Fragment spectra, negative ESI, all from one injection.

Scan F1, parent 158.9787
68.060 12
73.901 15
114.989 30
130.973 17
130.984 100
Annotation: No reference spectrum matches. No formula scored well. Mass differences fit CO to 130.984, CO2 to 114.989. It comes off at 309 s. CE 30.

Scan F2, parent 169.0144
125.025 100 C6H5O3- (loss of CO2)
132.868 10
134.866 30
169.014 78 C7H5O5- (precursor)
Annotation: Tentatively Gallic acid, O=C(O)c1cc(O)c(O)c(O)c1 (C7H6O5, [M-H]-). It comes off at 307 s. CE 30.
Possible structures for C7H6O5 [M-H]- (probability): 0.52 Gallic acid, O=C(O)c1cc(O)c(O)c(O)c1 | 0.08 Phloroglucinol carboxylic acid, O=C(O)c1c(O)cc(O)cc1O | 0.40 other

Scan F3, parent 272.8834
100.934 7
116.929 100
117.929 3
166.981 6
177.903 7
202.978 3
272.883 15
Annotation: Likely inorganic or metal-containing ion. It comes off at 313 s. CE 30.

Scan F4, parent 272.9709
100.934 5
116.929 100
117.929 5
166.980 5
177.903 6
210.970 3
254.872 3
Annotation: Likely inorganic or metal-containing ion. The spectrum may be mixed. It comes off at 309 s. CE 30.

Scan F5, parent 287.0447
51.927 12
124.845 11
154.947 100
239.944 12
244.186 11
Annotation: Likely inorganic or metal-containing ion. It comes off at 313 s. CE 30.

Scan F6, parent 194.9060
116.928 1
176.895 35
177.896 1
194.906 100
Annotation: Likely inorganic or metal-containing ion. It comes off at 314 s. CE 30.

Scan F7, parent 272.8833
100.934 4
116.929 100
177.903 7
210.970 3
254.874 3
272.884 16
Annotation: Likely inorganic or metal-containing ion. It comes off at 308 s. CE 30.

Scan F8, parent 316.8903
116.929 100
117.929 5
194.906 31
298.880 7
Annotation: Likely inorganic or metal-containing ion. It comes off at 307 s. CE 30.

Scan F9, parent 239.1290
79.063 11
82.985 10
116.928 13
148.995 11
154.064 29 C8H10O3-•
167.144 18 C11H19O- (loss of C2O3)
194.906 24
195.139 100 C12H19O2- (loss of CO2)
Annotation: Ion C13H19O4-, likely [M-H]- of C13H20O4; structure open. This scan alone may not settle the call. It comes off at 307 s. CE 30.

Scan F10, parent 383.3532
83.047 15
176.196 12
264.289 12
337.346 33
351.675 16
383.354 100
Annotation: Best ion formula, uncertain: C24H47O3-. It comes off at 310 s. CE 30.

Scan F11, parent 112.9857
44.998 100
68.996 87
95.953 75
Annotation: Ion formula C2F3O2-; adduct and structure open. Much of the strong signal is not assigned to this ion. It comes off at 312 s. CE 30.

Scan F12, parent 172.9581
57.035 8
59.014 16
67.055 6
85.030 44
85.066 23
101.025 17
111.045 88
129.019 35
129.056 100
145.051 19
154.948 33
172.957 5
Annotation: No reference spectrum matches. No formula scored well. Mass differences fit H2O to 154.948. The spectrum may be mixed. It comes off at 310 s. CE 30.

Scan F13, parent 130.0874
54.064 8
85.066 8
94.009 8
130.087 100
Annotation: Ion C6H12NO2-, likely [M-H]- of C6H13NO2; structure open. It comes off at 311 s. CE 30.

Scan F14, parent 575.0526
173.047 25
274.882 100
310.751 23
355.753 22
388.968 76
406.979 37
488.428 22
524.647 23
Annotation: Likely inorganic or metal-containing ion. It comes off at 313 s. CE 30.

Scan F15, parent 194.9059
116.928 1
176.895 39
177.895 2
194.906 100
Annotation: Likely inorganic or metal-containing ion. It comes off at 310 s. CE 30.

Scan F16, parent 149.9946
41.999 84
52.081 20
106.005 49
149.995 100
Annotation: Ion formula C5N3O3-; adduct and structure open. This scan alone may not settle the call. It comes off at 311 s. CE 30.

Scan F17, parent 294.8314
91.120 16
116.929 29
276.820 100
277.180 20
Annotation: Likely inorganic or metal-containing ion. It comes off at 310 s. CE 30.

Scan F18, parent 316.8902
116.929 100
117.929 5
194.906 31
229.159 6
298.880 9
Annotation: Likely inorganic or metal-containing ion. It comes off at 311 s. CE 30.

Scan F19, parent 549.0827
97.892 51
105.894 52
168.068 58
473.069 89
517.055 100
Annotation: Ion C31H17O10-, likely [M-H]- of C31H18O10; structure open. This scan alone may not settle the call. It comes off at 309 s. CE 30.

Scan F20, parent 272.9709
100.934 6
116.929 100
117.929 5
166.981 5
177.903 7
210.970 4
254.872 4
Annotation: Likely inorganic or metal-containing ion. The spectrum may be mixed. It comes off at 313 s. CE 30.

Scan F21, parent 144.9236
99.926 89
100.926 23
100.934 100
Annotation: Likely inorganic or metal-containing ion. This scan alone may not settle the call. It comes off at 310 s. CE 30.

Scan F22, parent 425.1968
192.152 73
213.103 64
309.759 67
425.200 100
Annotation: Best ion formula, uncertain: C25H29O6-. This scan alone may not settle the call. It comes off at 312 s. CE 30.

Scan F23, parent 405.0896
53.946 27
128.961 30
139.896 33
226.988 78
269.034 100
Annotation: Likely inorganic or metal-containing ion. It comes off at 312 s. CE 30.

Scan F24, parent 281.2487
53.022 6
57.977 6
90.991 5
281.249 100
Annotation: Best ion formula, uncertain: C18H33O2-. May be an in-source fragment. It comes off at 307 s. CE 30.

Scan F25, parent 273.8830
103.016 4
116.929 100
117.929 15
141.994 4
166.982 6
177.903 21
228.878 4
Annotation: Likely inorganic or metal-containing ion. The spectrum may be mixed. It comes off at 311 s. CE 30.

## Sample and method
Acquired on: Thermo Orbitrap Exploris 120
Study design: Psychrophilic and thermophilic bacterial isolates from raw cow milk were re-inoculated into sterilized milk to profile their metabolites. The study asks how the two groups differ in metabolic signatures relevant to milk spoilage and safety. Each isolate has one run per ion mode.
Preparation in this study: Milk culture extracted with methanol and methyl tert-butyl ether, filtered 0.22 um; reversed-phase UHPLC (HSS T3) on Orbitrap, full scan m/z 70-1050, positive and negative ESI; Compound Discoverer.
Group: thermophile
Strain: isolate ER1
Material: sterilized milk culture
Treatment: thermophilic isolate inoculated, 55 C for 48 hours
Method: negative ion mode
Study: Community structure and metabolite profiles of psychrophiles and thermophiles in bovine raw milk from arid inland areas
